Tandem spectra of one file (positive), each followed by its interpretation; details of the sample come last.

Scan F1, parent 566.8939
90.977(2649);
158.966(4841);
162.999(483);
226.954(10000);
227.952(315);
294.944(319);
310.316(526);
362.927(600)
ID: Likely inorganic or metal-containing ion. (p = 0.80). It comes off at 11.6 min.

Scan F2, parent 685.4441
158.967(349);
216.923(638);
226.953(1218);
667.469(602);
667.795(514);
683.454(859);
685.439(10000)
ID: Best ion formula, uncertain: C42H63NaO4P+. This ion alone may not settle the call. It comes off at 11.6 min.

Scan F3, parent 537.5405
281.296(1572) [C18H37N2+];
282.283(10000) [C18H36NO+];
283.286(2368);
299.310(2097);
300.313(508);
537.541(604) [precursor]
ID: Tentatively N-[2-(hexadecanoylamino)ethyl]hexadecanamide, CCCCCCCCCCCCCCCC(=O)NCCNC(=O)CCCCCCCCCCCCCCC or a related isomer (C34H68N2O2, [M+H]+). Class: Fatty Acyls. (p = 0.68). It comes off at 11.7 min.
Structure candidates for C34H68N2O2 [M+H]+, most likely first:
- N-[2-(hexadecanoylamino)ethyl]hexadecanamide, CCCCCCCCCCCCCCCC(=O)NCCNC(=O)CCCCCCCCCCCCCCC (68%)
- something else (32%)

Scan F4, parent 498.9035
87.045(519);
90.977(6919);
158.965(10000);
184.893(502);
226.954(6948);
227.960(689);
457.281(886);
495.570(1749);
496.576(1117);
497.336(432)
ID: Likely salt cluster ion: C7H3O10F6Na6+. (p = 0.96). It comes off at 11.8 min.

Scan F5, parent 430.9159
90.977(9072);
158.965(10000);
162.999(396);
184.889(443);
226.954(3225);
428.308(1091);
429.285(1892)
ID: Likely salt cluster ion: C6H6O12Na7+. (p = 0.84). It comes off at 12.0 min.

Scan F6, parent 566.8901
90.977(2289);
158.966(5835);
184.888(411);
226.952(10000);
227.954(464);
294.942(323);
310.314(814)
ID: Likely inorganic or metal-containing ion. (p = 0.80). It comes off at 12.1 min.

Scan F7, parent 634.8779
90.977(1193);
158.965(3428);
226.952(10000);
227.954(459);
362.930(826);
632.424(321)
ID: Likely inorganic or metal-containing ion. (p = 0.80). It comes off at 12.2 min.

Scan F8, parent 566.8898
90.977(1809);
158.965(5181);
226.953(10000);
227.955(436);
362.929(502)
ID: Likely inorganic or metal-containing ion. (p = 0.80). It comes off at 12.2 min.

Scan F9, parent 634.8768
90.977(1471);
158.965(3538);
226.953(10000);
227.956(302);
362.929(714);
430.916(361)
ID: Likely inorganic or metal-containing ion. (p = 0.80). It comes off at 12.2 min.

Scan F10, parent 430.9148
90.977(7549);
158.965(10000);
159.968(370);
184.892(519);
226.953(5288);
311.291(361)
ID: Likely inorganic or metal-containing ion. (p = 0.80). It comes off at 12.2 min.

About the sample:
Organism: Mus musculus
Acquired on: maXis
Study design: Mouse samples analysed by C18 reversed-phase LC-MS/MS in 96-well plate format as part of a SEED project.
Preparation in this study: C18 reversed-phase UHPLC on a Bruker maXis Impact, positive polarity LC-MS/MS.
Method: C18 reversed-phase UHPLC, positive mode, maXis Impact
Title: SEED - select analysis files
Tags: SEED
